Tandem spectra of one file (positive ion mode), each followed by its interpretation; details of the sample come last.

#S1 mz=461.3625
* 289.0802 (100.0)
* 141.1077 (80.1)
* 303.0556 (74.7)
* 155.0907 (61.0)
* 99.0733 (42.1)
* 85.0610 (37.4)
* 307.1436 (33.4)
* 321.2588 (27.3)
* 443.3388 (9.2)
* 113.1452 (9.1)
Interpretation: Tentative composition C29H49O4+. Another ion of the same compound would help confirm this. Some main peaks are unassigned, so the spectrum may be mixed. RT 1807 s.

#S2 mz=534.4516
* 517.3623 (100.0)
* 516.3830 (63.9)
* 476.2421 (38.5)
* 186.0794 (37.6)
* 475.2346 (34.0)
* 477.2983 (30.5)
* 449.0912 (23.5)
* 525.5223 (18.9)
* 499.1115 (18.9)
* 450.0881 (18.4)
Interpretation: Tentative composition C33H60NO4+. A better scan would help confirm this. Some main peaks are unassigned, so the spectrum may be mixed. RT 1837 s.

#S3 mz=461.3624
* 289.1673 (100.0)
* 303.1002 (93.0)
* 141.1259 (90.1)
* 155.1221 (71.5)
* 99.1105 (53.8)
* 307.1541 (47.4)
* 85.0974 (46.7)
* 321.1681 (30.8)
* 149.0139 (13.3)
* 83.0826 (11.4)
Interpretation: Tentative composition C29H49O4+. Another ion of the same compound would help confirm this. Some main peaks are unassigned, so the spectrum may be mixed. RT 1840 s.

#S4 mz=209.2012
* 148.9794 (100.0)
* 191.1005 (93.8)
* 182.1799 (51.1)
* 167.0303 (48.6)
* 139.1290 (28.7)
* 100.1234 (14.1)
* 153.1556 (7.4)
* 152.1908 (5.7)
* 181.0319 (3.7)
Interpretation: Ion formula C13H25N2+; adduct and structure open. A better scan would help confirm this. Some main peaks are unassigned, so the spectrum may be mixed. RT 1851 s.

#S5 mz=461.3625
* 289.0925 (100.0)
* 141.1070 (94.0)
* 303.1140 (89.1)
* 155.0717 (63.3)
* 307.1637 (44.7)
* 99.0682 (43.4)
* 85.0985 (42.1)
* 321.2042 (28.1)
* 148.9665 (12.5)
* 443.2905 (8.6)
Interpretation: Tentative composition C29H49O4+. Another ion of the same compound would help confirm this. Some main peaks are unassigned, so the spectrum may be mixed. RT 1862 s.

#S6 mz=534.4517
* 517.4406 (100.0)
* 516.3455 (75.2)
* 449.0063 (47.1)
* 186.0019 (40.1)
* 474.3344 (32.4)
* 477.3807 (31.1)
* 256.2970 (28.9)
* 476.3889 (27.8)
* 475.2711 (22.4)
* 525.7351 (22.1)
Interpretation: Tentative composition C33H60NO4+. A better scan would help confirm this. RT 1870 s.

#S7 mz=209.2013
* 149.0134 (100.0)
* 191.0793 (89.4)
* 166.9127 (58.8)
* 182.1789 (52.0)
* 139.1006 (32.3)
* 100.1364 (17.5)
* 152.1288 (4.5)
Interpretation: Tentative composition C13H25N2+. A better scan would help confirm this. Some main peaks are unassigned, so the spectrum may be mixed. RT 1872 s.

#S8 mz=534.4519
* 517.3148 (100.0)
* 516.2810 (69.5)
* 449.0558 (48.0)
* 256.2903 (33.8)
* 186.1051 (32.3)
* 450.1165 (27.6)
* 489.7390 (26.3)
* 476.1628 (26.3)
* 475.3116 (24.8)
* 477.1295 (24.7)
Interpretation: Tentative composition C33H60NO4+. A better scan would help confirm this. Some main peaks are unassigned, so the spectrum may be mixed. RT 1892 s.

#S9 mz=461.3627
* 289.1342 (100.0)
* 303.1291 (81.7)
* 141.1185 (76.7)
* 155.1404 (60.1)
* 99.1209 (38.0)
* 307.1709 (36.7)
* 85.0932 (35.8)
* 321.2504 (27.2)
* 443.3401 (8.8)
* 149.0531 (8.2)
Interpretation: Tentative composition C29H49O4+. Another ion of the same compound would help confirm this. Some main peaks are unassigned, so the spectrum may be mixed. RT 1896 s.

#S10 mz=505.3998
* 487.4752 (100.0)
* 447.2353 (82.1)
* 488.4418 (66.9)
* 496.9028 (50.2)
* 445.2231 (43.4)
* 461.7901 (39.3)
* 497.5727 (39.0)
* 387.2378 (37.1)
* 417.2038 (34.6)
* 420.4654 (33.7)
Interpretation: Tentative composition C30H53N2O4+. A better scan would help confirm this. Some main peaks are unassigned, so the spectrum may be mixed. RT 1921 s.

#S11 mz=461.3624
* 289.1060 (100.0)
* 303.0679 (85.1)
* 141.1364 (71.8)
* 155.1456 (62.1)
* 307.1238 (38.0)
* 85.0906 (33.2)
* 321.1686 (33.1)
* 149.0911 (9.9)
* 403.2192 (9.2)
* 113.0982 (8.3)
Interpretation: Tentative composition C29H49O4+. Another ion of the same compound would help confirm this. Some main peaks are unassigned, so the spectrum may be mixed. RT 1928 s.

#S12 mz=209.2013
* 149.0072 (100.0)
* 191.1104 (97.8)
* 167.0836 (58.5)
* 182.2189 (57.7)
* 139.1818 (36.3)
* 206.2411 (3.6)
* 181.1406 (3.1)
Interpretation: Tentative composition C13H25N2+. A better scan would help confirm this. Some main peaks are unassigned, so the spectrum may be mixed. RT 1938 s.

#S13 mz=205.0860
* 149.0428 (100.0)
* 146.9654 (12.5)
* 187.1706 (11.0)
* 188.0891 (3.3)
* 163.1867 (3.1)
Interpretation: Tentative composition C12H13O3+. A better scan would help confirm this. Some main peaks are unassigned, so the spectrum may be mixed. RT 1942 s.

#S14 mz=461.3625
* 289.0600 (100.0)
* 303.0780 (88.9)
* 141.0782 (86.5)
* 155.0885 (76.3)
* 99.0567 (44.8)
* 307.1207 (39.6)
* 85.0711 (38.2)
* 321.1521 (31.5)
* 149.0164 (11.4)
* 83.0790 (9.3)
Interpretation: Tentative composition C29H49O4+. Another ion of the same compound would help confirm this. Some main peaks are unassigned, so the spectrum may be mixed. RT 1950 s.

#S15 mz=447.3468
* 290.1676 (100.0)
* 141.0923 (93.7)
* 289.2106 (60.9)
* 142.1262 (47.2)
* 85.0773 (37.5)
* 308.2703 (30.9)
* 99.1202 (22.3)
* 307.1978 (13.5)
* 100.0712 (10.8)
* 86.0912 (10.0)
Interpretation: Tentative composition C28H47O4+. A better scan would help confirm this. Some main peaks are unassigned, so the spectrum may be mixed. RT 1966 s.

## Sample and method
Acquired on: LTQ Velos ETD
Preparation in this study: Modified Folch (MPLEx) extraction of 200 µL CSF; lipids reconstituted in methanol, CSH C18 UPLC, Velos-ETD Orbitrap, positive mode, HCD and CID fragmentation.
Method: lipidomics LC-MS/MS positive mode
Run type: pooled QC
Dataset: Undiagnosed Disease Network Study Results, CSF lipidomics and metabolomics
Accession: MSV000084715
